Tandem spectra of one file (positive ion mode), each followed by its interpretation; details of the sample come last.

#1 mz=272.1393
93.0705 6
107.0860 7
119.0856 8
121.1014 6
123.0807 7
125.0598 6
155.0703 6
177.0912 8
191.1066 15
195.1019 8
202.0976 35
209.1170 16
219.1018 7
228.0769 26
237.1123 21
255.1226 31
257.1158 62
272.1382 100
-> Fragments with one fitting formula: 125.0598 C7H9O2+, 123.0807 C8H11O+, 119.0856 C9H11+, 107.0860 C8H11+, 93.0705 C7H9+. Formula: undetermined. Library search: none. tR 5.3 min.

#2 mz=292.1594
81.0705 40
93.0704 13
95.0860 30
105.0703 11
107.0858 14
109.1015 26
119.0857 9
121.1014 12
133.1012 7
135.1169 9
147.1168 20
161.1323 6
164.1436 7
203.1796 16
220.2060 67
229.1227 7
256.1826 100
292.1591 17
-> Precursor loses HCl to 256.1826. Fragments with one fitting formula: 164.1436 C11H18N+, 147.1168 C11H15+, 135.1169 C10H15+, 119.0857 C9H11+, 109.1015 C8H13+, 107.0858 C8H11+, 105.0703 C8H9+, 95.0860 C7H11+, 93.0704 C7H9+, 81.0705 C6H9+. Formula: undetermined. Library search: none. tR 7.6 min.

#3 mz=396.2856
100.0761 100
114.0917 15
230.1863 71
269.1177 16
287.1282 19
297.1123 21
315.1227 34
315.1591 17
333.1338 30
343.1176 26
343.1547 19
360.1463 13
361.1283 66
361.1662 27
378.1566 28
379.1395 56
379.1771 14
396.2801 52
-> Fragments with one fitting formula: 114.0917 C6H12NO+, 100.0761 C5H10NO+. Formula: undetermined. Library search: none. tR 4.2 min.

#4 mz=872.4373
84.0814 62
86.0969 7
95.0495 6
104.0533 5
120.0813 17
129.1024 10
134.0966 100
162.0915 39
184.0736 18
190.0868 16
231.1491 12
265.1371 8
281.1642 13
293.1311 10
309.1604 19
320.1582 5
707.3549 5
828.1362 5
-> Fragments with one fitting formula: 162.0915 C10H12NO+, 134.0966 C9H12N+, 129.1024 C6H13N2O+, 120.0813 C8H10N+, 95.0495 C6H7O+, 86.0969 C5H12N+, 84.0814 C5H10N+. Formula: undetermined. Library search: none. tR 9.4 min.

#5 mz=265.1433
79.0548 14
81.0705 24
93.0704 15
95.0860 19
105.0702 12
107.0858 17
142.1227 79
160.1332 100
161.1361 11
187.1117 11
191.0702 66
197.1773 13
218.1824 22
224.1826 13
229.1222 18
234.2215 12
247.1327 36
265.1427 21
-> Ion C15H21O4+, likely [M+H]+ of C15H20O4; structure open. tR 6.7 min.

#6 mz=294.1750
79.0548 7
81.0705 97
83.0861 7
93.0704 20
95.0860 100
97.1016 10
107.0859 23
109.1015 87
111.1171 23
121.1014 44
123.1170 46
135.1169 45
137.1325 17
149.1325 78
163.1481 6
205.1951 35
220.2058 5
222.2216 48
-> Fragments with one fitting formula: 163.1481 C12H19+, 149.1325 C11H17+, 137.1325 C10H17+, 135.1169 C10H15+, 123.1170 C9H15+, 111.1171 C8H15+, 109.1015 C8H13+, 107.0859 C8H11+, 97.1016 C7H13+, 95.0860 C7H11+, 93.0704 C7H9+, 83.0861 C6H11+, 81.0705 C6H9+, 79.0548 C6H7+. Formula: undetermined. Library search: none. tR 8.8 min.

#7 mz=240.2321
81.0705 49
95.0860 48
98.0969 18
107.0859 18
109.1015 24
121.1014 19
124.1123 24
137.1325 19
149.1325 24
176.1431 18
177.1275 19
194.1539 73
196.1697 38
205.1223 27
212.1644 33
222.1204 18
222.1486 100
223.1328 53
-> The ion is C15H30NO+. tR 6.2 min.

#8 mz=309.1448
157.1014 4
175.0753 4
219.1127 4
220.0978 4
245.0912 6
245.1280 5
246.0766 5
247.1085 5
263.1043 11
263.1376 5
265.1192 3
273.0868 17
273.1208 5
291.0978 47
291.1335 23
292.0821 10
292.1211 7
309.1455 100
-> Tentative composition C15H21N2O5+. tR 1.5 min.

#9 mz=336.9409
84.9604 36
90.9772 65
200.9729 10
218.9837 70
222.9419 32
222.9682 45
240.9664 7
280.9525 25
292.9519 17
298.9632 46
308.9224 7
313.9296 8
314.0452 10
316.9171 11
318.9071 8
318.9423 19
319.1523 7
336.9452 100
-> Reads as inorganic or metal-containing ion. tR 0.6 min.

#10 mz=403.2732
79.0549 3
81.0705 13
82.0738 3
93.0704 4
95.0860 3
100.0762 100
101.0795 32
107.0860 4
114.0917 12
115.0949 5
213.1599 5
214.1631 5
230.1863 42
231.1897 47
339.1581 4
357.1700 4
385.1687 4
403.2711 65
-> Fragments with one fitting formula: 114.0917 C6H12NO+, 100.0762 C5H10NO+, 81.0705 C6H9+. Tentative formulas, best first: C19H39N4O3S+, score 0.16. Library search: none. tR 5.9 min.

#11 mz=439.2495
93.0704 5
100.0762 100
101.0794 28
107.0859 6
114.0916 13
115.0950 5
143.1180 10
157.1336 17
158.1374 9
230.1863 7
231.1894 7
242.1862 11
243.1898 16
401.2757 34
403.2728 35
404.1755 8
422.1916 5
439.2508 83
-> Fragments with one fitting formula: 157.1336 C8H17N2O+, 143.1180 C7H15N2O+, 114.0916 C6H12NO+, 107.0859 C8H11+, 100.0762 C5H10NO+. Formula: undetermined. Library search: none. tR 6.6 min.

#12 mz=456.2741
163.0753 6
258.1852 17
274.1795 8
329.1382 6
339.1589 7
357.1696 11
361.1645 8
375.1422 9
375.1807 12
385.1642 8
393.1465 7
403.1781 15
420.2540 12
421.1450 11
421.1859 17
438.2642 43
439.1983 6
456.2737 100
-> The ion is C27H38NO5+. tR 6.0 min.

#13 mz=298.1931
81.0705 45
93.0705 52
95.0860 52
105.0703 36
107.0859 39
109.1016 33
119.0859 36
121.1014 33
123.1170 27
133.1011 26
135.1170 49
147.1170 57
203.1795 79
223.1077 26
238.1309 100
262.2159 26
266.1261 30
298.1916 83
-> Fragments with one fitting formula: 147.1170 C11H15+, 135.1170 C10H15+, 123.1170 C9H15+, 119.0859 C9H11+, 109.1016 C8H13+, 107.0859 C8H11+, 105.0703 C8H9+, 95.0860 C7H11+, 93.0705 C7H9+, 81.0705 C6H9+. Formula: undetermined. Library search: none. tR 10.3 min.

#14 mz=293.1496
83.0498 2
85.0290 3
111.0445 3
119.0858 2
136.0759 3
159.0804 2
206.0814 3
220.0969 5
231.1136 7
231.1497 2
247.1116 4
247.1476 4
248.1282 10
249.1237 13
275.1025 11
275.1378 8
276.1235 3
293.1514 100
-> Tentative composition C15H21N2O4+. This spectrum alone may not be enough to confirm it. tR 1.1 min.
Peaks: 83.0498: C5H7O+; 85.0290: C4H5O2+; 111.0445: C6H7O2+; 119.0858: C9H11+; 136.0759: C8H10NO+; 159.0804: C11H11O+; 206.0814: C11H12NO3+ loss of C4H9NO; 220.0969: C12H14NO3+ loss of C3H7NO; 231.1136: C13H15N2O2+ loss of C2H6O2; 231.1497: C14H19N2O+ loss of CH2O3; 248.1282: C14H18NO3+ loss of CH3NO; 249.1237: C13H17N2O3+ loss of C2H4O; 276.1235: C15H18NO4+ loss of NH3; 293.1514: C15H21N2O4+ precursor

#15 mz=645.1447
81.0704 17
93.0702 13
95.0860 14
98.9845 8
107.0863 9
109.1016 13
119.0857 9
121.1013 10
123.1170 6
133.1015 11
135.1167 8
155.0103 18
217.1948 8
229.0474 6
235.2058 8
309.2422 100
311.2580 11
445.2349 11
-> Fragments with one fitting formula: 135.1167 C10H15+, 123.1170 C9H15+, 119.0857 C9H11+, 109.1016 C8H13+, 95.0860 C7H11+, 93.0702 C7H9+, 81.0704 C6H9+. Formula: undetermined. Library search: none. tR 10.6 min.

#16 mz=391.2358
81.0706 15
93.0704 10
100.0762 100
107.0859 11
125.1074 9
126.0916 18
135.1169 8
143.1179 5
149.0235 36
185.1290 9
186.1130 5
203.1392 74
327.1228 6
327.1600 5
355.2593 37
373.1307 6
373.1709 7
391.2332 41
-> Precursor loses HCl to 355.2593. Fragments with one fitting formula: 143.1179 C7H15N2O+, 135.1169 C10H15+, 126.0916 C7H12NO+, 125.1074 C7H13N2+, 107.0859 C8H11+, 100.0762 C5H10NO+, 93.0704 C7H9+. Formula: undetermined. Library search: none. tR 4.7 min.

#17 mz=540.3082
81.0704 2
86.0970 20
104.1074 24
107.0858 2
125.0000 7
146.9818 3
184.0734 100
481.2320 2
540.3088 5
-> Tentative composition C26H48NNaO7P+. tR 9.7 min.
Peaks: 86.0970: C5H12N+; 104.1074: C5H14NO+; 540.3088: C26H48NNaO7P+ precursor

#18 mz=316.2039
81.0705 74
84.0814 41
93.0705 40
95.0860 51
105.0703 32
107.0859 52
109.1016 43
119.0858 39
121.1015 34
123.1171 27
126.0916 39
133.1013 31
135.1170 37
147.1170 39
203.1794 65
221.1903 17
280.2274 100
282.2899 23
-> Precursor loses HCl to 280.2274. Fragments with one fitting formula: 147.1170 C11H15+, 135.1170 C10H15+, 126.0916 C7H12NO+, 123.1171 C9H15+, 119.0858 C9H11+, 109.1016 C8H13+, 107.0859 C8H11+, 105.0703 C8H9+, 95.0860 C7H11+, 93.0705 C7H9+, 84.0814 C5H10N+, 81.0705 C6H9+. Formula: undetermined. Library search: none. tR 7.6 min.

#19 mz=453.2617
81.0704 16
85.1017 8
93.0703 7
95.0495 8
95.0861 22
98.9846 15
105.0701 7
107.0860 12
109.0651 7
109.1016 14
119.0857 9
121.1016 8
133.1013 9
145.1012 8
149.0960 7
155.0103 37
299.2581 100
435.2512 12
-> Tentative formulas, best first: C21H42O8P+, score 0.67; C26H38NaO5+, score 0.10. If right, neutral C21H41O8P, [M+H]+. Assuming C21H42O8P+: fragments: 435.2512 C21H40O7P+, 299.2581 C18H35O3+, 155.0103 C3H8O5P+, 149.0960 C10H13O+, 119.0857 C9H11+, 109.1016 C8H13+, 109.0651 C7H9O+, 107.0860 C8H11+, 105.0701 C8H9+, 98.9846 H4O4P+, 95.0861 C7H11+, 95.0495 C6H7O+, 93.0703 C7H9+, 85.1017 C6H13+, 81.0704 C6H9+. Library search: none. tR 10.2 min.

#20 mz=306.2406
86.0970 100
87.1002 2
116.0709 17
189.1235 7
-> Fragments with one fitting formula: 116.0709 C5H10NO2+, 86.0970 C5H12N+. Formula: undetermined. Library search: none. tR 8.2 min.

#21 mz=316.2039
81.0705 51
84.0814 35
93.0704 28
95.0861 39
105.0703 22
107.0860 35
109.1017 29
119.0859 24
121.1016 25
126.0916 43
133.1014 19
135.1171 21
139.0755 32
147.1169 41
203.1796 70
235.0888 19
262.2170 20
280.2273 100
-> Precursor loses HCl to 280.2273. Fragments with one fitting formula: 147.1169 C11H15+, 135.1171 C10H15+, 126.0916 C7H12NO+, 119.0859 C9H11+, 109.1017 C8H13+, 107.0860 C8H11+, 105.0703 C8H9+, 95.0861 C7H11+, 93.0704 C7H9+, 84.0814 C5H10N+, 81.0705 C6H9+. Tentative formulas, best first: C17H31ClNO2+, score 0.09. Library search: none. tR 8.3 min.

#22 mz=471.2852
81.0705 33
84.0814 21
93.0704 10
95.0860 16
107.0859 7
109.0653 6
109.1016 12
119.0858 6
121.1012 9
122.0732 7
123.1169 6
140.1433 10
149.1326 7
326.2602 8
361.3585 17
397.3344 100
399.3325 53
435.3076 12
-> Fragments with one fitting formula: 149.1326 C11H17+, 140.1433 C9H18N+, 123.1169 C9H15+, 119.0858 C9H11+, 109.1016 C8H13+, 109.0653 C7H9O+, 107.0859 C8H11+, 95.0860 C7H11+, 93.0704 C7H9+, 84.0814 C5H10N+, 81.0705 C6H9+. Formula: undetermined. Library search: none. tR 8.4 min.

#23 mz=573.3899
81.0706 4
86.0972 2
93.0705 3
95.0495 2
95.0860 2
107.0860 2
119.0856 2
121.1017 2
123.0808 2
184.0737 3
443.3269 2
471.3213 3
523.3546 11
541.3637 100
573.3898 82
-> Tentative formulas, best first: C33H53N2O6+, score 0.89. Assuming C33H53N2O6+: peaks explained: 541.3637 C32H49N2O5+, 523.3546 C32H47N2O4+. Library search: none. tR 8.7 min.

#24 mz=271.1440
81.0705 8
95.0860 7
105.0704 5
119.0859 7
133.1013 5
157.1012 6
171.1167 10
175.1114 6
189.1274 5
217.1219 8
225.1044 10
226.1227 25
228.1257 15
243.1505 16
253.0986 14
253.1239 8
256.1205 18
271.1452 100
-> Ion C16H19N2O2+, likely [M+H]+ of C16H18N2O2; structure open. This scan alone may not settle the call. tR 8.2 min.
Peaks: 81.0705: C6H9+; 95.0860: C7H11+; 105.0704: C8H9+; 119.0859: C9H11+; 157.1012: C12H13+; 171.1167: C13H15+; 175.1114: C12H15O+ loss of C4H4N2O; 189.1274: C13H17O+ loss of C3H2N2O; 217.1219: C14H17O2+ loss of C2H2N2; 226.1227: C15H16NO+ loss of CH3NO; 228.1257: C14H16N2O+•; 243.1505: C15H19N2O+ loss of CO; 256.1205: C15H16N2O2+•; 271.1452: C16H19N2O2+ precursor

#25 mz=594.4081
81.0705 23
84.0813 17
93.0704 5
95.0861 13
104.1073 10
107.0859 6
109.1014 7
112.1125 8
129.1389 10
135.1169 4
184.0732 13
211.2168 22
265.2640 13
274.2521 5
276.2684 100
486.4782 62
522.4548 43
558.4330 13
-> Precursor loses HCl to 558.4330. Fragments with one fitting formula: 129.1389 C7H17N2+, 112.1125 C7H14N+, 109.1014 C8H13+, 107.0859 C8H11+, 104.1073 C5H14NO+, 95.0861 C7H11+, 84.0813 C5H10N+, 81.0705 C6H9+. Formula: undetermined. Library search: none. tR 9.0 min.

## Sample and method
Source given for the study: environmental samples
Instrument: Q Exactive
Preparation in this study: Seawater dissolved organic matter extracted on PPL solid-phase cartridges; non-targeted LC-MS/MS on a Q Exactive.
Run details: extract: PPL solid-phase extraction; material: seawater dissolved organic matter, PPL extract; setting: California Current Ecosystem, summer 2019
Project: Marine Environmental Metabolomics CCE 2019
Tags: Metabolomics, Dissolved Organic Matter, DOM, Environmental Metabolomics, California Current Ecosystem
